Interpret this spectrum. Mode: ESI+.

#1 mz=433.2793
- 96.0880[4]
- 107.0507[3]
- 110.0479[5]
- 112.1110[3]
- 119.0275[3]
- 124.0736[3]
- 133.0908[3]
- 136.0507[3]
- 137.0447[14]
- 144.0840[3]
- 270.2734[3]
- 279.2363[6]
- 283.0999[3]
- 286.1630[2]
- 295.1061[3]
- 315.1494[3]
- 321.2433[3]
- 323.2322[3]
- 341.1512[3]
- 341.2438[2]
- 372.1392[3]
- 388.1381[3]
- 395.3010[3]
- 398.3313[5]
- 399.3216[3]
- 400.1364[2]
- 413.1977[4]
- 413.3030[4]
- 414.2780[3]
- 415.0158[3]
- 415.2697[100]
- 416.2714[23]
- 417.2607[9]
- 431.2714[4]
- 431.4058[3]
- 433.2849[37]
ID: Precursor loses H2O to 415.2697. Candidate ion formulas, none certain: C23H37N4O4+ (57% of fragment height). RT 1064 s.

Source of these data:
Sample origin: Bacteria (unidentified marine isolate)
Acquired on: micrOTOF-Q II
Study design: Marine bacteria isolates were grown in A1 liquid medium and extracted with ethyl acetate for molecular networking. Isolates are annotated with insecticidal and cytotoxic activity and origin.
Extract: ethyl acetate
Medium: A1 liquid medium
Insecticidal activity class: C
Material: bacterial culture extract
Method: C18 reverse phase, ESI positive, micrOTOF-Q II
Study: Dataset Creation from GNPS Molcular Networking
